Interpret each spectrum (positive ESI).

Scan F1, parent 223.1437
* 223.1439	999 = C12H19N2O2+ precursor
* 126.0914	174 = C7H12NO+
* 98.0601	132 = C5H8NO+
* 163.1118	101 = C11H15O+
* 205.1222	67
* 83.0855	53 = C6H11+
* 178.1228	46 = C11H16NO+
* 177.1274	45
* 150.0913	43 = C9H12NO+
* 167.0703	37
* 136.0758	32 = C8H10NO+
* 135.1169	29 = C10H15+
* 121.1012	27 = C9H13+
* 96.0444	24 = C5H6NO+
* 107.0856	24 = C8H11+
* 181.1222	23 = C11H17O2+
* 145.1013	23 = C11H13+
* 159.1165	22
* 139.1116	21 = C9H15O+
* 165.0908	20 = C10H13O2+
* 177.0914	19 = C11H13O2+
* 149.0960	19 = C10H13O+
* 205.1334	18 = C12H17N2O+
* 205.0863	18
* 125.0599	17 = C7H9O2+
* 135.0804	15 = C9H11O+
* 206.1173	14 = C12H16NO2+
* 125.0959	13 = C8H13O+
* 187.1115	13
* 85.0283	12 = C4H5O2+
* 137.0957	12 = C9H13O+
* 163.1478	12
* 109.0647	12 = C7H9O+
* 163.0750	12 = C10H11O2+
* 93.0698	12 = C7H9+
* 119.0855	11 = C9H11+
-> Ion formula probably C12H19N2O2+. A better scan would help confirm this. Observed at 898 s.

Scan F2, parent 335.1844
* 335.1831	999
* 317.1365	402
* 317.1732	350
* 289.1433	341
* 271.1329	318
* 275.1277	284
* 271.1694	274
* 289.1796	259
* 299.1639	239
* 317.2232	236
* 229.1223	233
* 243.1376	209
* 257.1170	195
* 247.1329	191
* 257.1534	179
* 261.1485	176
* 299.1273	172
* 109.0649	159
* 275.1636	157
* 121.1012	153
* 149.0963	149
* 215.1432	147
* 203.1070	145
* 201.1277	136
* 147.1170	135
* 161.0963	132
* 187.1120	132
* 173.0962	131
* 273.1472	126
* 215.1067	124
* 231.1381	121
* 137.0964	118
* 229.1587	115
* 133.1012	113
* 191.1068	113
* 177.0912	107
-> Losses from the precursor: H2O to 317.1732, CH2O2 to 289.1796, C2H6O to 289.1433, CH2O2 + H2O to 271.1694. By mass alone: 149.0963 C10H13O+, 147.1170 C11H15+, 137.0964 C9H13O+, 133.1012 C10H13+, 121.1012 C9H13+, 109.0649 C7H9O+. Formula: undetermined. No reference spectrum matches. Observed at 901 s.

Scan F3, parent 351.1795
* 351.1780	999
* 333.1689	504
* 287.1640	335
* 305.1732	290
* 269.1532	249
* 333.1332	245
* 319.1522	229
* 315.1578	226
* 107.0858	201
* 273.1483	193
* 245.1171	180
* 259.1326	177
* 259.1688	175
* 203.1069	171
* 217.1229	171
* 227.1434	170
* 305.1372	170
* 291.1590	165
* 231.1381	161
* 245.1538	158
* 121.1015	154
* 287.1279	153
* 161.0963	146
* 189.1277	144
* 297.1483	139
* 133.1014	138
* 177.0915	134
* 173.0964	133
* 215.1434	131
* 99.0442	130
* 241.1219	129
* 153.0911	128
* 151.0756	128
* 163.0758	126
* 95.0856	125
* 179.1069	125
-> Losses from the precursor: H2O to 333.1689, 2 H2O to 315.1578, CH2O2 to 305.1732, CH2O2 + H2O to 287.1640. By mass alone: 151.0756 C9H11O2+, 133.1014 C10H13+, 121.1015 C9H13+, 107.0858 C8H11+, 99.0442 C5H7O2+, 95.0856 C7H11+. Formula: undetermined. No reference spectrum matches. Observed at 902 s.

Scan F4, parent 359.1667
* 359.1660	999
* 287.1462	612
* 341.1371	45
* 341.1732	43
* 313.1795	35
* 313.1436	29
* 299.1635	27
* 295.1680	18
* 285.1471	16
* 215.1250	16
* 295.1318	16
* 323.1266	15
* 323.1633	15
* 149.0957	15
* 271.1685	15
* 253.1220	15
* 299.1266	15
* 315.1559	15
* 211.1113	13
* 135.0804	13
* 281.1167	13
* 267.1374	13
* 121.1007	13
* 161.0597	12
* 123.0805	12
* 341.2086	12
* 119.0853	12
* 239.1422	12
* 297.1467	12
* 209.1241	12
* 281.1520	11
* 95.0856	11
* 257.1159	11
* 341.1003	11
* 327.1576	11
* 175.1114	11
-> Ranked ion formulas (unconfirmed): C21H27O3S+ (score 0.10, explains 57%). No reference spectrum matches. Observed at 900 s.

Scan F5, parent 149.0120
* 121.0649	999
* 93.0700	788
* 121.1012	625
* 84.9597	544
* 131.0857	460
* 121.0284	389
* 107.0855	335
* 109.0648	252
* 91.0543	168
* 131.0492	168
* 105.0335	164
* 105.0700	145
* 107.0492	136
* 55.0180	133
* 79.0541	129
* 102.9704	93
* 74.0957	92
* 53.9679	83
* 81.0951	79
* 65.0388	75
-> By mass alone: 55.0180 C3H3O+. Formula: undetermined. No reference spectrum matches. Observed at 899 s.

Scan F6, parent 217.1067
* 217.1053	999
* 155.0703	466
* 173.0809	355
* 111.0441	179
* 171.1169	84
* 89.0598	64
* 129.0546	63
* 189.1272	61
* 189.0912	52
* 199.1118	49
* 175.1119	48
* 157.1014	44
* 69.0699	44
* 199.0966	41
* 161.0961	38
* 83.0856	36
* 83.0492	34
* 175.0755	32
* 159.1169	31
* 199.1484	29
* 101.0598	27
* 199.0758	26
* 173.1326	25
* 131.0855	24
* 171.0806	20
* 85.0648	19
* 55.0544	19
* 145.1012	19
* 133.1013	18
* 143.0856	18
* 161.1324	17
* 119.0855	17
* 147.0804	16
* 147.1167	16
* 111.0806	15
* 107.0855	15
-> Ranked ion formulas (unconfirmed): C10H17O5+ (score 0.79, explains 60%). If right, neutral C10H16O5, [M+H]+. If C10H17O5+: fragment formulas: 199.0966 C10H15O4+, 173.0809 C8H13O4+, 155.0703 C8H11O3+, 129.0546 C6H9O3+, 111.0441 C6H7O2+, 101.0598 C5H9O2+, 89.0598 C4H9O2+, 85.0648 C5H9O+, 83.0856 C6H11+, 83.0492 C5H7O+, 69.0699 C5H9+, 55.0544 C4H7+. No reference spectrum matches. Observed at 907 s.

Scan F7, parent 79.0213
* 79.0213	999 = C2H7OS+ precursor
* 63.9979	543
* 61.0108	205 = C2H5S+
* 62.0186	46
* 62.9901	15
-> [M+H]+ of C2H6OS: Dimethyl sulfoxide, C[S+](C)[O-]. Observed at 905 s.
Ranked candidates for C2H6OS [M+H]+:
0.90 Dimethyl sulfoxide, C[S+](C)[O-]
0.10 not listed

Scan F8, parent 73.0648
* 55.0545	999 = C4H7+
* 73.0649	644 = C4H9O+ precursor
* 53.0388	47
* 58.0415	34
* 53.0025	29
* 68.9714	10
-> Likely formula C4H8O ([M+H]+, ion C4H9O+). Likely class: Organooxygen compounds. Observed at 901 s.
Ranked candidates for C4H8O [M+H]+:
0.47 Butanone, CCC(C)=O
0.11 2-methylpropanal, CC(C)C=O
0.42 not listed

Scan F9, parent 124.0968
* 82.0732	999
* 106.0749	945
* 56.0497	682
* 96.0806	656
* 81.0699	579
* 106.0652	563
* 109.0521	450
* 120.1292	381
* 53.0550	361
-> Ion formula probably C4H14NO3+. A better scan would help confirm this. Observed at 905 s.

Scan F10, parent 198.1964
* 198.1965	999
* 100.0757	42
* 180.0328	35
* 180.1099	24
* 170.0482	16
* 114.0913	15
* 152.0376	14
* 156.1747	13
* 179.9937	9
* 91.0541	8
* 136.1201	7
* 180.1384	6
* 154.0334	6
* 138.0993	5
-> By mass alone: 156.1747 C10H22N+. Formula: undetermined. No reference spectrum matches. Observed at 900 s.

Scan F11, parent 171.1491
* 171.1492	999 = C9H19N2O+ precursor
* 89.0710	410 = C3H9N2O+
* 72.0444	168 = C3H6NO+
* 83.0856	56 = C6H11+
* 143.0856	55
* 157.0181	45
* 153.0910	41
* 156.0935	41
* 125.0960	36 = C8H13O+
* 57.0701	31 = C4H9+
* 107.0854	22 = C8H11+
* 111.0804	21 = C7H11O+
* 73.0284	20
* 87.0441	17
* 135.1169	17
* 55.0545	17 = C4H7+
* 97.0649	17 = C6H9O+
* 69.0699	14
* 115.0391	14
* 71.0492	13
* 129.0700	13
* 109.1013	12
* 93.0699	11
* 111.0443	10
* 128.0620	10
* 57.0337	9
* 153.1274	9
* 95.0854	9
* 67.0543	9
* 135.0803	8
* 83.0493	8
* 79.0544	7
* 99.0444	7
* 81.0701	7
* 100.8836	7
* 101.0598	6
-> Likely formula C9H18N2O ([M+H]+, ion C9H19N2O+). A better scan would help confirm this. Observed at 902 s.
Ranked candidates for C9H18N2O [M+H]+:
0.29 3-Cyclohexyl-1,1-dimethylurea, CN(C)C(=O)NC1CCCCC1
0.71 not listed

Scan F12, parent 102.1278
* 102.1278	999 = C6H16N+ precursor
* 74.0965	118 = C4H12N+
* 58.0653	64 = C3H8N+
* 74.0601	39
* 72.0808	20 = C4H10N+
* 85.0285	13
* 56.0497	10
* 57.0701	9 = C4H9+
* 60.0445	8
-> [M+H]+ of C6H15N, probably Triethylamine, CCN(CC)CC. Observed at 904 s.
Ranked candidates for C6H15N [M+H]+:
0.75 Triethylamine, CCN(CC)CC
0.25 not listed

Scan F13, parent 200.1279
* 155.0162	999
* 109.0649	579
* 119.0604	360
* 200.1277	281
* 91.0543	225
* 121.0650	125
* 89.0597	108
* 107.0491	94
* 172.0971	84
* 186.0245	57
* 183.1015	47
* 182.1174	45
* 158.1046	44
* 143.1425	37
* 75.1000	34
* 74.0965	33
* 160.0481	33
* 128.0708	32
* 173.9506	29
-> Ion formula probably C10H18NO3+. Observed at 899 s.

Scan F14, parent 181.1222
* 181.1223	999 = C11H17O2+ precursor
* 163.1118	729 = C11H15O+
* 149.0234	507
* 121.1012	477 = C9H13+
* 84.9598	344
* 163.0391	302
* 125.0598	239 = C7H9O2+
* 135.1169	178 = C10H15+
* 135.0805	171 = C9H11O+
* 163.0754	124
* 107.0856	124 = C8H11+
* 121.0648	97 = C8H9O+
* 93.0699	90 = C7H9+
* 139.0754	81 = C8H11O2+
* 102.9704	80
* 123.0807	74 = C8H11O+
* 57.0701	72 = C4H9+
* 145.1010	70 = C11H13+
* 134.9965	67
* 139.1117	52 = C9H15O+
* 116.9859	51
* 95.0855	50 = C7H11+
* 153.1274	49 = C10H17O+
* 137.0598	47 = C8H9O2+
* 109.0649	44 = C7H9O+
* 81.0698	42 = C6H9+
* 97.0648	41 = C6H9O+
* 137.0962	40 = C9H13O+
* 153.0910	38 = C9H13O2+
* 95.0491	38 = C6H7O+
* 83.0492	37 = C5H7O+
* 99.0441	36 = C5H7O2+
* 83.0855	35 = C6H11+
* 79.0542	32 = C6H7+
* 149.0597	31
* 69.0336	29
-> Likely formula C11H16O2 ([M+H]+, ion C11H17O2+). Observed at 901 s.
Ranked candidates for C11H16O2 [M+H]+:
0.23 Dihydroactinidiolide, CC1(C)CCCC2(C)OC(=O)C=C12
0.77 not listed

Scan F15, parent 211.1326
* 151.1118	999 = C10H15O+
* 211.1328	608 = C12H19O3+ precursor
* 193.1226	380 = C12H17O2+
* 165.1274	279 = C11H17O+
* 183.1381	272 = C11H19O2+
* 107.0856	181 = C8H11+
* 147.1168	175 = C11H15+
* 57.0701	168 = C4H9+
* 179.0271	159
* 133.1012	149 = C10H13+
* 95.0856	136 = C7H11+
* 109.1012	131 = C8H13+
* 165.0914	123 = C10H13O2+
* 109.0648	114 = C7H9O+
* 175.1118	111 = C12H15O+
* 137.0961	104 = C9H13O+
* 81.0699	104 = C6H9+
* 179.1065	99 = C11H15O2+
* 123.0802	93 = C8H11O+
* 151.0754	92 = C9H11O2+
* 123.1167	91 = C9H15+
* 119.0855	88 = C9H11+
* 183.1168	88
* 121.1011	86 = C9H13+
* 71.0492	84 = C4H7O+
* 169.1012	82
* 143.0815	76
* 179.0702	75
* 105.0700	74 = C8H9+
* 193.0861	73
* 153.0910	73 = C9H13O2+
* 183.0807	72
* 69.0699	67 = C5H9+
* 93.0699	67 = C7H9+
* 137.1325	66 = C10H17+
* 97.0649	66 = C6H9O+
-> Likely formula C12H18O3 ([M+H]+, ion C12H19O3+). A better scan would help confirm this. Observed at 899 s.
Ranked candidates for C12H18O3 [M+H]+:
0.15 Jasmonic acid, CCC=CCC1C(=O)CCC1CC(=O)O
0.85 not listed

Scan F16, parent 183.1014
* 183.1020	999 = C10H15O3+ precursor
* 98.9843	976
* 121.0648	947 = C8H9O+
* 127.0155	862
* 165.0911	819 = C10H13O2+
* 137.0961	500 = C9H13O+
* 155.0470	390
* 123.0805	370 = C8H11O+
* 93.0700	333 = C7H9+
* 95.0856	266 = C7H11+
* 89.0598	254 = C4H9O2+
* 109.1012	207 = C8H13+
* 105.0336	199 = C7H5O+
* 95.0493	178 = C6H7O+
* 99.0441	173 = C5H7O2+
* 123.1166	169
* 81.0700	167 = C6H9+
* 165.1273	166
* 155.0859	162
* 57.0701	160 = C4H9+
* 137.0597	115 = C8H9O2+
* 85.0648	107 = C5H9O+
* 125.0597	105 = C7H9O2+
* 121.1012	102 = C9H13+
* 107.0854	96 = C8H11+
* 109.0648	94 = C7H9O+
* 147.0804	91 = C10H11O+
* 141.0912	91 = C8H13O2+
* 168.0936	87
* 97.0650	85 = C6H9O+
* 127.0754	84 = C7H11O2+
* 155.1067	84 = C9H15O2+
* 151.0389	84
* 105.0700	80 = C8H9+
* 165.0549	78
* 147.1167	71
-> Likely formula C10H14O3 ([M+H]+, ion C10H15O3+). Observed at 900 s.

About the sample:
Acquired on: Q Exactive HF
Run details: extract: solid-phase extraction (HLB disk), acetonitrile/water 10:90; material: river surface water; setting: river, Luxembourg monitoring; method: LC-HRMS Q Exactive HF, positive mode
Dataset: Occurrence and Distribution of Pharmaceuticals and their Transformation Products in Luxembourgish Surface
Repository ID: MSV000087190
